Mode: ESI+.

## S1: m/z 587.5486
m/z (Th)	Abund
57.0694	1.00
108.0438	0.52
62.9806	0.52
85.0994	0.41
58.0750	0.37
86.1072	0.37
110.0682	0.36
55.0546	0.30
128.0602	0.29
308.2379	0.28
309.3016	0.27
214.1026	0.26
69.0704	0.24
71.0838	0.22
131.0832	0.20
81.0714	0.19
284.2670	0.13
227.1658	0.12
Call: Tentative composition C36H72N2NaO2+. This ion alone may not settle the call. RT 586 s.

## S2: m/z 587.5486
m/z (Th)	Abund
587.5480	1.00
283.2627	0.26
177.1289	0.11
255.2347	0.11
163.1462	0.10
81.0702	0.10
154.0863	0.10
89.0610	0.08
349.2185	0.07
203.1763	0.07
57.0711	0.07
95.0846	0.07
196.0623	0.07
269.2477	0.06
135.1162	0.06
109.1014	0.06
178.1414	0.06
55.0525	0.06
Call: Ion C36H72N2NaO2+, likely [M+Na]+ of C36H72N2O2; structure open. This ion alone may not settle the call. RT 588 s.
Peaks: 81.0702 C6H9+; 95.0846 C7H11+; 109.1014 C8H13+; 135.1162 C10H15+; 154.0863 C8H12NO2+; 269.2477 C17H33O2+; 283.2627 C18H35O2+; 587.5480 precursor

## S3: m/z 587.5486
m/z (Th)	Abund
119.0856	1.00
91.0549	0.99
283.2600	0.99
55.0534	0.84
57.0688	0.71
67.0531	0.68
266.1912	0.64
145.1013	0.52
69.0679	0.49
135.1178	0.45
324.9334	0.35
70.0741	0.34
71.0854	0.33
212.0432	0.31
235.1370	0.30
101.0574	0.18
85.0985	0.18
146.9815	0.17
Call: Tentative composition C36H72N2NaO2+. This ion alone may not settle the call. RT 588 s.

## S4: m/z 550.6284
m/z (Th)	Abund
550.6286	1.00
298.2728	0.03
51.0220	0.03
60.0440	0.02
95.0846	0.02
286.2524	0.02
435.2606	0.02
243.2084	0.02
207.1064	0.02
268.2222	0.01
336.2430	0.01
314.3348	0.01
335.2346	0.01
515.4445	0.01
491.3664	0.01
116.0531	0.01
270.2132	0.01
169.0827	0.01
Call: Tentative composition C38H80N+. RT 588 s.

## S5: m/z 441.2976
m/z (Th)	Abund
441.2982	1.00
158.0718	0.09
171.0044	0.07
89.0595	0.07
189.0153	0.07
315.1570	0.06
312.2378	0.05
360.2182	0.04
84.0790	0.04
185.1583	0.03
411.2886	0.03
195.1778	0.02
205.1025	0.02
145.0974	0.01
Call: Mass differences fit CH2O to 411.2886. Low-mass fragments fit 89.0595 C4H9O2+. RT 589 s.

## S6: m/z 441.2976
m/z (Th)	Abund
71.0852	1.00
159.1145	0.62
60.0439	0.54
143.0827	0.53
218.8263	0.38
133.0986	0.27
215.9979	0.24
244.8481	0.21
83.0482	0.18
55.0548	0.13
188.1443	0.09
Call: Tentative composition C26H42NaO4+. Class: Benzene and substituted derivatives. This scan alone may not settle the call. RT 589 s.
Ranked candidates for C26H42O4 [M+Na]+: Diisononyl phthalate, CC(C)CCCCCCOC(=O)c1ccccc1C(=O)OCCCCCCC(C)C 0.28; CCCCC(C)CCCOC(=O)c1ccccc1C(=O)OCCCCCCC(C)C 0.03; none of these 0.69
Peaks: 55.0548 C4H7+; 71.0852 C5H11+; 83.0482 C5H7O+

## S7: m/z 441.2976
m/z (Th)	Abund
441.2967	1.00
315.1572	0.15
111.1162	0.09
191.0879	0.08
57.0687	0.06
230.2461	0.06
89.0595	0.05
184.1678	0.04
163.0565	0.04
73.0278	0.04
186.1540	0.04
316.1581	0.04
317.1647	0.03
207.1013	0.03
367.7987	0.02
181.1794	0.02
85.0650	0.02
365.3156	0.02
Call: Tentatively Diisononyl phthalate, CC(C)CCCCCCOC(=O)c1ccccc1C(=O)OCCCCCCC(C)C or a related isomer (C26H42O4, [M+Na]+). RT 590 s.

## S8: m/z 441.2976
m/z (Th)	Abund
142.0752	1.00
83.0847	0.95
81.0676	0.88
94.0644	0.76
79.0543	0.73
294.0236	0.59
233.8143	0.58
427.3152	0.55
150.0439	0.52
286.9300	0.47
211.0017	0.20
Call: Tentative composition C26H42NaO4+. This scan alone may not settle the call. RT 591 s.
Ranked candidates for C26H42O4 [M+Na]+: Diisononyl phthalate, CC(C)CCCCCCOC(=O)c1ccccc1C(=O)OCCCCCCC(C)C 0.19; none of these 0.81
Peaks: 79.0543 C6H7+; 83.0847 C6H11+

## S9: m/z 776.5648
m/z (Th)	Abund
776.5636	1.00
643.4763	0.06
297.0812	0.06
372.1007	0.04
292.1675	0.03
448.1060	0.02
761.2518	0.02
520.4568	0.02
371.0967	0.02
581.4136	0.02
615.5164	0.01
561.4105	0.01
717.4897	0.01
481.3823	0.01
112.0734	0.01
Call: Probably HexCer 37:3;O3, C43H79NO9, as [M+Na]+. This scan alone may not settle the call. RT 592 s.
Peaks: 112.0734 C4H11NNaO+; 297.0812 C11H16NNaO7+•; 520.4568 C29H62NO6+; 561.4105 C32H58NaO6+; 615.5164 C36H71O7+ (C7H8NNaO2 lost); 717.4897 C40H70NaO9+ (C3H9N lost); 776.5636 precursor

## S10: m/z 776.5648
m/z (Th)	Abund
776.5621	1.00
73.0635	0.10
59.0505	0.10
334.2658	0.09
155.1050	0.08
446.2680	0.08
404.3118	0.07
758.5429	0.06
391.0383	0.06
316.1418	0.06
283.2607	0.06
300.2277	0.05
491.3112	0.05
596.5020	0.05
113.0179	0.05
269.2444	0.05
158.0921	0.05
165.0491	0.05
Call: Tentative composition C43H79NNaO9+. This scan alone may not settle the call. RT 592 s.

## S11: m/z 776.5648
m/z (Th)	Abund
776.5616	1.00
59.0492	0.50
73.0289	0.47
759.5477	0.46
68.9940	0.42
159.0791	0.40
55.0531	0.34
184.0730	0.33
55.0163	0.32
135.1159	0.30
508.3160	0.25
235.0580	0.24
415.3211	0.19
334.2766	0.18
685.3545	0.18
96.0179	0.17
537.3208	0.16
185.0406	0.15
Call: Low-mass fragments fit 135.1159 C10H15+, 73.0289 C3H5O2+, 59.0492 C3H7O+. RT 592 s.

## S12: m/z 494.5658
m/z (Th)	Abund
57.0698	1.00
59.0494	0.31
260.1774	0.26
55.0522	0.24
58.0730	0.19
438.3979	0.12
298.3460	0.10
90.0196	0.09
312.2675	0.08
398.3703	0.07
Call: The ion is C34H72N+. Much of the strong signal is not assigned to this ion. RT 592 s.

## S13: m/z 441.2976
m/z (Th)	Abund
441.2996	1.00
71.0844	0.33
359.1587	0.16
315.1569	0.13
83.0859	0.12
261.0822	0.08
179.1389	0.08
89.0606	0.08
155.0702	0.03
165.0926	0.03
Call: Tentative composition C26H42NaO4+. RT 593 s.

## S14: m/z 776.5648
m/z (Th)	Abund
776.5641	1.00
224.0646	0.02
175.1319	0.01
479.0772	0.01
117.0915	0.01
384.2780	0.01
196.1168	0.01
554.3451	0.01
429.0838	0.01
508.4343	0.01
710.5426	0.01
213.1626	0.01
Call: Probably HexCer 37:3;O3, C43H79NO9, as [M+Na]+. This scan alone may not settle the call. RT 594 s.
Peaks: 117.0915 C6H13O2+; 175.1319 C9H19O3+; 196.1168 C7H18NO5+; 213.1626 C16H21+; 776.5641 precursor

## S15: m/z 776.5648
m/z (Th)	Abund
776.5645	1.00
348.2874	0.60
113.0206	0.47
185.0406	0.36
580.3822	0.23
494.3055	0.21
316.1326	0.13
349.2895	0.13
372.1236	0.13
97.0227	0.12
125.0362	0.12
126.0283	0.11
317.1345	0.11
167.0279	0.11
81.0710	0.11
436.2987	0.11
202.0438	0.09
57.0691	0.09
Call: A weak lead: HexCer 37:3;O3, C43H79NO9, [M+Na]+. RT 595 s.
Peaks: 57.0691 C4H9+; 113.0206 C3H6NaO3+; 317.1345 C16H22NaO5+; 348.2874 C20H39NNaO2+; 776.5645 precursor

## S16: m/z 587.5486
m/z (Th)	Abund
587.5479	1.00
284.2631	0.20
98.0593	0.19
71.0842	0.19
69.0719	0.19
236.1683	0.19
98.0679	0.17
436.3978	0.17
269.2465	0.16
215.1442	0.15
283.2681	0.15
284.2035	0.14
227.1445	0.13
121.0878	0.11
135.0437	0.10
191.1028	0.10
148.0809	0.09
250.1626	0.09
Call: Tentative composition C36H72N2NaO2+. This ion alone may not settle the call. RT 596 s.

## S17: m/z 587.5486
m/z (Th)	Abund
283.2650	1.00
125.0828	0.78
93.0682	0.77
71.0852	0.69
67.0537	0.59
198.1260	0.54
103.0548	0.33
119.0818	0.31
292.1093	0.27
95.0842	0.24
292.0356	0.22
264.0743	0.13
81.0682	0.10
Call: Tentative composition C36H72N2NaO2+. This ion alone may not settle the call. RT 596 s.
Peaks: 67.0537 C5H7+; 71.0852 C5H11+; 103.0548 C8H7+; 119.0818 C4H11N2O2+

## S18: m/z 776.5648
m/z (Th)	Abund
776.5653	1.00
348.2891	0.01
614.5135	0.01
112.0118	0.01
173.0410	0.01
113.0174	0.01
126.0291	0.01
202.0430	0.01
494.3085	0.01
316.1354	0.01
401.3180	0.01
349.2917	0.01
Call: A weak lead: HexCer 37:3;O3, C43H79NO9, [M+Na]+. RT 596 s.
Peaks: 173.0410 C5H10NaO5+; 316.1354 C12H23NNaO7+; 348.2891 C22H38NO2+; 776.5653 precursor

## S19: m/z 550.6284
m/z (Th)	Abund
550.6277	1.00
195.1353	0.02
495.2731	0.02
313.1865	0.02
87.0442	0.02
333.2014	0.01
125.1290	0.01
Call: Tentative composition C38H80N+. RT 598 s.

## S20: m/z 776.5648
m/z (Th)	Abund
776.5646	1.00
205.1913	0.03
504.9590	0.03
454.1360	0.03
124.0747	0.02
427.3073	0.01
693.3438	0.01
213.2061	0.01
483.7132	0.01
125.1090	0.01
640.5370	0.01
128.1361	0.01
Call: Tentative composition C43H79NNaO9+. This scan alone may not settle the call. RT 599 s.

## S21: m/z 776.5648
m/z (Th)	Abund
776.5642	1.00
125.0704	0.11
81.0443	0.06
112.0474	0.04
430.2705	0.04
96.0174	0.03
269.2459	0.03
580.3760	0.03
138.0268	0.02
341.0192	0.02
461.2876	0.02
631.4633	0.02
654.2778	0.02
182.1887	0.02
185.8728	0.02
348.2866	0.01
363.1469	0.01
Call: Tentative composition C43H79NNaO9+. This scan alone may not settle the call. RT 599 s.

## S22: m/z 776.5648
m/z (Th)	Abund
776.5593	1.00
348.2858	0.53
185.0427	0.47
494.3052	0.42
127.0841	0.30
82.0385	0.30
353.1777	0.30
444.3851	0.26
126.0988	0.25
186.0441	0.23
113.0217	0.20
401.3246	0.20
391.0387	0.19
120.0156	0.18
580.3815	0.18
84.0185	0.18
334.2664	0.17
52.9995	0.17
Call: Probably HexCer 37:3;O3, C43H79NO9, as [M+Na]+. This scan alone may not settle the call. RT 599 s.
Peaks: 52.9995 CH2NaO+; 113.0217 C3H6NaO3+; 185.0427 C6H10NaO5+; 334.2664 C25H34+•; 348.2858 C20H39NNaO2+; 401.3246 C23H45O5+; 444.3851 C29H50NO2+; 776.5593 precursor

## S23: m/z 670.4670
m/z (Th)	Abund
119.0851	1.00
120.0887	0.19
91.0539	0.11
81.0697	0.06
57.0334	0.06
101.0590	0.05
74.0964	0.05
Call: Tentative composition C40H64NO7+. This scan alone may not settle the call. RT 600 s.
Peaks: 57.0334 C3H5O+; 81.0697 C6H9+; 91.0539 C7H7+; 101.0590 C5H9O2+; 119.0851 C9H11+

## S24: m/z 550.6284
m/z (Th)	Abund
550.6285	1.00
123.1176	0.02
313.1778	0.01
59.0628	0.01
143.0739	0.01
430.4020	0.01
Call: The ion is C38H80N+. RT 601 s.

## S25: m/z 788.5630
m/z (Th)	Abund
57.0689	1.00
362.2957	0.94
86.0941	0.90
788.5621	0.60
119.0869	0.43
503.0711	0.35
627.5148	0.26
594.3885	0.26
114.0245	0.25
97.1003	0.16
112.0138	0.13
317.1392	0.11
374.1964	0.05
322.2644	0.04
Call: A weak lead: PC O-38:8, C46H78NO7P, [M+H]+. This scan alone may not settle the call. RT 602 s.
Peaks: 57.0689 C4H9+; 97.1003 C7H13+; 594.3885 C33H57NO6P+ (C13H22O lost); 627.5148 C44H67O2+ (C2H12NO5P lost); 788.5621 precursor

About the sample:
Organism or sample type: Tunicata
Acquired on: 6545 Q-TOF LC/MS
Preparation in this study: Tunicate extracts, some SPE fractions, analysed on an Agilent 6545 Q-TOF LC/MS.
Material: tunicate
Method: Agilent 6545 Q-TOF LC/MS
Data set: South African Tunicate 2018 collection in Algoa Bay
